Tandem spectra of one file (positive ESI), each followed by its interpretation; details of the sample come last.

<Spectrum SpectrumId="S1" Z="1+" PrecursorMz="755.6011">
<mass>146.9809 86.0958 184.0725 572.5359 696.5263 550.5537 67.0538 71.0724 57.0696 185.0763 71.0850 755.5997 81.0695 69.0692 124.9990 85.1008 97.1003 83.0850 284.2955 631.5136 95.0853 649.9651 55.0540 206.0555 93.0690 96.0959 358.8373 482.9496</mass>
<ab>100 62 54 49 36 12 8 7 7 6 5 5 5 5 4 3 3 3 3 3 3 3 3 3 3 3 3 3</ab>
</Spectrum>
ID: Likely formula C41H85N2O6P ([M+Na]+, ion C41H85N2NaO6P+). Class: Sphingolipids. (p = 0.89). Retention time: 15.4 min.

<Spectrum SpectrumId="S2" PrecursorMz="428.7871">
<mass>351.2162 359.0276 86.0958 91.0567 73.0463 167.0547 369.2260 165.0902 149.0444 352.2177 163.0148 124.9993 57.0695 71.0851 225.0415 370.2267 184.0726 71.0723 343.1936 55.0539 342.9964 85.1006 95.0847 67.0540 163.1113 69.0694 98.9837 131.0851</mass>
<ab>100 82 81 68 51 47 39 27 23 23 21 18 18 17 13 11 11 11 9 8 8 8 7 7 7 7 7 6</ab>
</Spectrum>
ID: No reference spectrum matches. No confident formula. Fragments with one fitting formula: 165.0902 C10H13O2+, 149.0444 C6H5N4O+, 95.0847 C7H11+, 86.0958 C5H12N+, 85.1006 C6H13+, 71.0851 C5H11+, 57.0695 C4H9+, 55.0539 C4H7+. Retention time: 15.4 min.

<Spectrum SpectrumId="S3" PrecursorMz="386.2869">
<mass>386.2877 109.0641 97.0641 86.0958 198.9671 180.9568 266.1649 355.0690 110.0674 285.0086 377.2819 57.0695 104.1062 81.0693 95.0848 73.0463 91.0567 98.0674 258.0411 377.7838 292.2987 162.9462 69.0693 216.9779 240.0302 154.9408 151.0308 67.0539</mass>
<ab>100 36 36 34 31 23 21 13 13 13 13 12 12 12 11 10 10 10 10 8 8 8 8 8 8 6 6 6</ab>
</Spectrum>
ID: Tentative composition C21H40NO5+. Retention time: 15.4 min.

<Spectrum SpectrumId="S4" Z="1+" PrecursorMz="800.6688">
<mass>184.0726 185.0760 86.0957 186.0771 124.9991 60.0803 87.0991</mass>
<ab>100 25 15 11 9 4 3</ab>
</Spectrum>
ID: Probably SM 41:2;O2, C46H91N2O6P, as [M+H]+. What was isolated is the M+1 isotope of that ion. (p = 0.87). Retention time: 15.5 min.

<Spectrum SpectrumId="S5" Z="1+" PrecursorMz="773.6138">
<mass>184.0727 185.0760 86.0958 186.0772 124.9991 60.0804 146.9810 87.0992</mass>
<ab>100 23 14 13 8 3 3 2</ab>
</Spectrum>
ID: Probably SM 38:2;O3, C43H85N2O7P, as [M+H]+. (p = 0.85). Retention time: 15.5 min.

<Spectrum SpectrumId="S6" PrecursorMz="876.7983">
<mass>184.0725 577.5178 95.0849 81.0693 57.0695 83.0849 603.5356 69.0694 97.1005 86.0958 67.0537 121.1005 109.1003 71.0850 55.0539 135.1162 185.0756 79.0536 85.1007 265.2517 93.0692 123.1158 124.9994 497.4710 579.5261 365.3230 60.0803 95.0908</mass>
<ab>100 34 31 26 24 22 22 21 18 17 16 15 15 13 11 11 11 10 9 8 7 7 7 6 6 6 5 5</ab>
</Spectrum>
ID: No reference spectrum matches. No confident formula. Fragments with one fitting formula: 97.1005 C7H13+, 95.0849 C7H11+, 86.0958 C5H12N+, 83.0849 C6H11+, 81.0693 C6H9+, 69.0694 C5H9+, 67.0537 C5H7+, 57.0695 C4H9+. Retention time: 15.5 min.

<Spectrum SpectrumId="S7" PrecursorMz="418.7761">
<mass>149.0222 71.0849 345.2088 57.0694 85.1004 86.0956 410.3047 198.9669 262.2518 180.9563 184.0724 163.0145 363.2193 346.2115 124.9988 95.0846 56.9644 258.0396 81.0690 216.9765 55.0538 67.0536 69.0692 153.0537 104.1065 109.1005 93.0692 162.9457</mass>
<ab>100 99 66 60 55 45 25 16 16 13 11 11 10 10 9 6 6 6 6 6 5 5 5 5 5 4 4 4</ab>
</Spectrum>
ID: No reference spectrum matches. No confident formula. Fragments with one fitting formula: 95.0846 C7H11+, 86.0956 C5H12N+, 85.1004 C6H13+, 81.0690 C6H9+, 71.0849 C5H11+, 67.0536 C5H7+, 57.0694 C4H9+, 55.0538 C4H7+. Retention time: 15.5 min.

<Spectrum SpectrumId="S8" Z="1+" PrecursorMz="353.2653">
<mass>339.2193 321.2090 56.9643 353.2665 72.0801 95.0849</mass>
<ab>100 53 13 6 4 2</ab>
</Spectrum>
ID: Tentative composition C19H38NaO4+. A better scan would help confirm this. Much of the strong signal is not assigned to this ion. Retention time: 15.5 min.

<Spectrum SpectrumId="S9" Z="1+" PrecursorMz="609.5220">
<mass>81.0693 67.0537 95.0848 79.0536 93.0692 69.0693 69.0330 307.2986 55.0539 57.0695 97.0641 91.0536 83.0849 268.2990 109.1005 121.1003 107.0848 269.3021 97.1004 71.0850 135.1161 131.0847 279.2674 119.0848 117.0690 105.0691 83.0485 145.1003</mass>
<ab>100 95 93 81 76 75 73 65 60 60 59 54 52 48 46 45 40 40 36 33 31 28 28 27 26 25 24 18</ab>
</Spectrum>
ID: Tentative composition C41H69O3+. Another ion of the same compound would help confirm this. (p = 0.68). Retention time: 15.6 min.

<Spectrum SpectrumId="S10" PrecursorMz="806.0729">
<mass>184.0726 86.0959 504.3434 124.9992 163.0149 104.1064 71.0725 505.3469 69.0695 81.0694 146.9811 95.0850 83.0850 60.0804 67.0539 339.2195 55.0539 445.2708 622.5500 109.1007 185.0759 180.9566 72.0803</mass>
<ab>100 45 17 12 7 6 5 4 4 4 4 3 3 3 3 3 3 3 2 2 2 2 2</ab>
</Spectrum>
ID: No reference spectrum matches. No confident formula. Fragments with one fitting formula: 104.1064 C5H14NO+, 86.0959 C5H12N+. Retention time: 15.6 min.

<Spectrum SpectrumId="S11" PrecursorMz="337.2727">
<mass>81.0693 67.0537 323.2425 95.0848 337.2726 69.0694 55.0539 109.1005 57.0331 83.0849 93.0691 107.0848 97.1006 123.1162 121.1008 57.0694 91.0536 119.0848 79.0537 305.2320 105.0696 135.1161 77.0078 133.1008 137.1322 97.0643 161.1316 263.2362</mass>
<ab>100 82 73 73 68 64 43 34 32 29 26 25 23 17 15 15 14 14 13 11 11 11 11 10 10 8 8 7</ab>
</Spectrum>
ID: Tentatively the lipid MG 18:2 (C21H38O4, [M+H-H2O]+). (p = 0.70). Retention time: 15.6 min.

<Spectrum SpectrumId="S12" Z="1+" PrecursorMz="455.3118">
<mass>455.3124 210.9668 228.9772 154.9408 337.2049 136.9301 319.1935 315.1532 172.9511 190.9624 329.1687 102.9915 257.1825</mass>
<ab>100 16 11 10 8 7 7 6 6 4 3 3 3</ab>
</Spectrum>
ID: Tentative composition C27H44NaO4+. A better scan would help confirm this. Retention time: 15.6 min.

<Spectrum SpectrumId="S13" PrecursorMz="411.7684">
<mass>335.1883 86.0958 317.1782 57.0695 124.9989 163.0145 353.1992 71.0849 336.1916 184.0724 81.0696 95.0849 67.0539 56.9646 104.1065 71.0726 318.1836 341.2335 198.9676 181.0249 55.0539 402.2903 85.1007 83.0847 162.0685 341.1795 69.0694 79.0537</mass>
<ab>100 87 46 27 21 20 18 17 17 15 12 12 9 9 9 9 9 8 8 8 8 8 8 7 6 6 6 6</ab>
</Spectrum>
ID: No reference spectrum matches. No confident formula. Fragments with one fitting formula: 104.1065 C5H14NO+, 95.0849 C7H11+, 86.0958 C5H12N+, 81.0696 C6H9+, 71.0849 C5H11+, 67.0539 C5H7+, 57.0695 C4H9+, 55.0539 C4H7+. Retention time: 15.6 min.

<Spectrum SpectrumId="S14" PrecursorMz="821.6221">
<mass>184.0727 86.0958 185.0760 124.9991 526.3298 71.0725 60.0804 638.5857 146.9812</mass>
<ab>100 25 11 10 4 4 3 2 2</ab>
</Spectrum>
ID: Probably PC O-40:6, C48H86NO7P, as [M+H]+. What was isolated is the M+1 isotope of that ion. (p = 0.79). Retention time: 15.7 min.

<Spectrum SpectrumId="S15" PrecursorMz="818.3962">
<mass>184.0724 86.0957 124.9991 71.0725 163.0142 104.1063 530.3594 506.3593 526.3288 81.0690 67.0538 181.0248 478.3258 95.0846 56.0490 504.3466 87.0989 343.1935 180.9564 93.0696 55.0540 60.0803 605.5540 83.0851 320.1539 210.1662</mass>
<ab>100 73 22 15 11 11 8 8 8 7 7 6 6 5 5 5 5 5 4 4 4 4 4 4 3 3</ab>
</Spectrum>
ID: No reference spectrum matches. No confident formula. Fragments with one fitting formula: 104.1063 C5H14NO+, 95.0846 C7H11+, 86.0957 C5H12N+, 81.0690 C6H9+, 67.0538 C5H7+, 56.0490 C3H6N+. Retention time: 15.7 min.

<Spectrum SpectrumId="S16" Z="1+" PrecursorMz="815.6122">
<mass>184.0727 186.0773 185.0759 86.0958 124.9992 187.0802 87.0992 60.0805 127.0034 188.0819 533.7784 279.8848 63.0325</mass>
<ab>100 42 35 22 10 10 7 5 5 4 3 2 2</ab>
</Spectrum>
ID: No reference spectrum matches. No confident formula. Fragments with one fitting formula: 86.0958 C5H12N+, 60.0805 C3H10N+. Retention time: 15.7 min.

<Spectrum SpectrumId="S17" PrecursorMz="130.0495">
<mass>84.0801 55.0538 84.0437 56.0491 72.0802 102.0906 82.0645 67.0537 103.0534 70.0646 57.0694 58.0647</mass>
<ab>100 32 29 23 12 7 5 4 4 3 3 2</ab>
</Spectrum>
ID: Likely formula C5H7NO3 ([M+H]+, ion C5H8NO3+). Much of the strong signal is not assigned to this ion. Retention time: 15.7 min.

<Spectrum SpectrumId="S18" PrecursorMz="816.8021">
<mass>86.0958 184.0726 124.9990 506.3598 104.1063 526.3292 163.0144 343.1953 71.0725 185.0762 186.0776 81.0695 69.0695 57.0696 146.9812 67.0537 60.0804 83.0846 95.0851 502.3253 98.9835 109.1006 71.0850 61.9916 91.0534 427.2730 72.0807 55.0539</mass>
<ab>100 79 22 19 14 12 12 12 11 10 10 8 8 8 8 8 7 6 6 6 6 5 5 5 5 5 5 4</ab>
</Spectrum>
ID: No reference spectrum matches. No confident formula. Fragments with one fitting formula: 104.1063 C5H14NO+, 86.0958 C5H12N+, 83.0846 C6H11+, 81.0695 C6H9+, 69.0695 C5H9+, 67.0537 C5H7+, 60.0804 C3H10N+, 57.0696 C4H9+. Retention time: 15.8 min.

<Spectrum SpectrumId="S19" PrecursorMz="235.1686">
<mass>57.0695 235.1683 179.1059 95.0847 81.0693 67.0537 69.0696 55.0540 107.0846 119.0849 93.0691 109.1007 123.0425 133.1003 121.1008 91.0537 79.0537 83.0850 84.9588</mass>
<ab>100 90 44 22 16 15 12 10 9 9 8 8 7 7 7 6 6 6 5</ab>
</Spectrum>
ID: [M+H]+ of C15H22O2; a weak lead is 3,5-Ditert-butyl-4-hydroxybenzaldehyde, CC(C)(C)c1cc(C=O)cc(C(C)(C)C)c1O or something close to it. (p = 0.53). Retention time: 15.8 min.
Ranked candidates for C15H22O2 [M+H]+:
  27% 3,5-Ditert-butyl-4-hydroxybenzaldehyde, CC(C)(C)c1cc(C=O)cc(C(C)(C)C)c1O
  12% 3,5-Di-tert-butylsalicylaldehyde, CC(C)(C)c1cc(C=O)c(O)c(C(C)(C)C)c1
  61% other

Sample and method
Organism or sample type: Homo sapiens
Instrument: Orbitrap Fusion Lumos
Sample metadata: method: C18 HSS T3, positive mode; group: suite 3 material C; extract: cold ethanol protein precipitation; material: plasma (NIST RM 8231 suite)
Dataset: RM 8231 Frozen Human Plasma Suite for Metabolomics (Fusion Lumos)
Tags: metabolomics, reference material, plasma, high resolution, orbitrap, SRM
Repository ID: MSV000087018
